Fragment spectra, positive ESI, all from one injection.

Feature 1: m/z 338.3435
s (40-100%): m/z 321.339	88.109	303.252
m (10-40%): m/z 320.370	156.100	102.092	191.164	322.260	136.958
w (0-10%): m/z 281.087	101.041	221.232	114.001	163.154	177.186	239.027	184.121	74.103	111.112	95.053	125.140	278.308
Best ion formula, uncertain: C22H44NO+. A better scan would help confirm this. Some main peaks are unassigned, so the spectrum may be mixed. Eluted at 9.6 min.

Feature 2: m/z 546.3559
s (40-100%): m/z 487.282 [C23H45NaO7P+ (C3H9N lost)]	104.108 [C5H14NO+]
m (10-40%): m/z 546.355 [C26H54NNaO7P+ (precursor)]
w (0-10%): m/z 133.087	291.233 [C19H31O2+]	146.983 [C2H5NaO4P+]	177.113	247.207	165.092	341.306
Probably LPC 18:0, C26H54NO7P, as [M+Na]+. Estimated probability 0.70. Eluted at 9.3 min.

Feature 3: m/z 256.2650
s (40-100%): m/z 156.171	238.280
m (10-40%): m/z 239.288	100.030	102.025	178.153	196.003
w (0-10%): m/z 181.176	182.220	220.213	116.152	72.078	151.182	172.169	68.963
Best ion formula, uncertain: C16H34NO+. A better scan would help confirm this. Some main peaks are unassigned, so the spectrum may be mixed. Eluted at 9.4 min.

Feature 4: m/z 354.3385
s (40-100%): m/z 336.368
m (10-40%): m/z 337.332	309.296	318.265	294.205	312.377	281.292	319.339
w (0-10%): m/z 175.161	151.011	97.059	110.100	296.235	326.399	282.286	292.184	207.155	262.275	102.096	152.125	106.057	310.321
Best ion formula, uncertain: C22H44NO2+. A better scan would help confirm this. Some main peaks are unassigned, so the spectrum may be mixed. Eluted at 9.3 min.

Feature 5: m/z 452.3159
s (40-100%): m/z 280.301 [C19H38N+ (C3H9O6P lost)]
m (10-40%): m/z 298.312 [C19H40NO+ (C3H7O5P lost)]	452.315 [C22H47NO6P+ (precursor)]	434.305 [C22H45NO5P+ (H2O lost)]	378.277
w (0-10%): m/z 155.011
Tentatively the lipid LPE O-17:1 (C22H46NO6P, [M+H]+). Estimated probability 0.64. Eluted at 9.5 min.

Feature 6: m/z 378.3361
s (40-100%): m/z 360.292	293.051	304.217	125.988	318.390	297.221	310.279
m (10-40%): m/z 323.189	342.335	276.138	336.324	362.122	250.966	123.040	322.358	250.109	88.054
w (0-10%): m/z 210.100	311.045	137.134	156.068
Ion formula C22H45NNaO2+; adduct and structure open. Another ion of the same compound would help confirm this. Some main peaks are unassigned, so the spectrum may be mixed. Eluted at 9.6 min.

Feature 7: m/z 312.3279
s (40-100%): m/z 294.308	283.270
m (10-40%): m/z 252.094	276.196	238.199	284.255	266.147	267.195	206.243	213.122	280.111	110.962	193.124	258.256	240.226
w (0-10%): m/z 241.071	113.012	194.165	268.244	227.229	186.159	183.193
Best ion formula, uncertain: C20H42NO+. A better scan would help confirm this. Some main peaks are unassigned, so the spectrum may be mixed. Eluted at 9.4 min.

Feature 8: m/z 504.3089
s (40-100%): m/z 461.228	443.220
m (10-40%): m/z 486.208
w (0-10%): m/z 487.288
Ion formula C23H48NNaO7P+; adduct and structure open. A better scan would help confirm this. Some main peaks are unassigned, so the spectrum may be mixed. Eluted at 9.6 min.

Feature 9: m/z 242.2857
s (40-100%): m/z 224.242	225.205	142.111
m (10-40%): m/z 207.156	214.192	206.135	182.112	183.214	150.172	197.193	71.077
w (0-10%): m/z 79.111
Best ion formula, uncertain: C16H36N+. Some main peaks are unassigned, so the spectrum may be mixed. Eluted at 9.4 min.

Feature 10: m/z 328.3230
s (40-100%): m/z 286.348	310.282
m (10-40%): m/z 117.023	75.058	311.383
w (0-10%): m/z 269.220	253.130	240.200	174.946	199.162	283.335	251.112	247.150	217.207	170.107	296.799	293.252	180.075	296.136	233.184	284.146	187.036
Best ion formula, uncertain: C20H42NO2+. Some main peaks are unassigned, so the spectrum may be mixed. Eluted at 9.6 min.

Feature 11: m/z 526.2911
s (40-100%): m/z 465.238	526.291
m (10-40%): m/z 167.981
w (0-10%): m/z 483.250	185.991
Candidate ion formulas, none certain: C27H41N3NaO6+ (score 0.14, explains 100%). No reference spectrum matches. Eluted at 9.6 min.

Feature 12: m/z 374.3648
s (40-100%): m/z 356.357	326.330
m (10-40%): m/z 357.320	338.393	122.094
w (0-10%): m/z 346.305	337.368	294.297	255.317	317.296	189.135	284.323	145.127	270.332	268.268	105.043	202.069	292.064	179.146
Best ion formula, uncertain: C22H48NO3+. A better scan would help confirm this. Some main peaks are unassigned, so the spectrum may be mixed. Eluted at 9.4 min.

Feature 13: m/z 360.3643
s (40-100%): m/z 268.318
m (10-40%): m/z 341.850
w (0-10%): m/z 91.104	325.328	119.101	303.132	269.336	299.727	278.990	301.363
Best ion formula, uncertain: C25H46N+. A better scan would help confirm this. Some main peaks are unassigned, so the spectrum may be mixed. Eluted at 9.5 min.

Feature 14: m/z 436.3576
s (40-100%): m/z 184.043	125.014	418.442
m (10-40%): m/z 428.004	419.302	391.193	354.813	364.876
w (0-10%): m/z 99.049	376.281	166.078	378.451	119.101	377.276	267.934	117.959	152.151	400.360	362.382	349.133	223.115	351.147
Best ion formula, uncertain: C23H51NO4P+. A better scan would help confirm this. Eluted at 9.5 min.

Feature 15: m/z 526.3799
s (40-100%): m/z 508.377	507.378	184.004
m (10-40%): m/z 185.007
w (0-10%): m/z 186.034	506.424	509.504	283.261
Best ion formula, uncertain: C26H55NO7P+. What was isolated is the M+2 isotope of that ion. Eluted at 9.4 min.

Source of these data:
Sample origin: Homo sapiens
Instrument: LTQ Orbitrap Velos
Preparation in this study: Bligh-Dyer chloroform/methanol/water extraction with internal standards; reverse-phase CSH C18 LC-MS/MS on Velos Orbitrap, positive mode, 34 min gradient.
Time: 48 h
Strain: HEK293T
Treatment: viral protein orf7a plasmid
Material: cells
Data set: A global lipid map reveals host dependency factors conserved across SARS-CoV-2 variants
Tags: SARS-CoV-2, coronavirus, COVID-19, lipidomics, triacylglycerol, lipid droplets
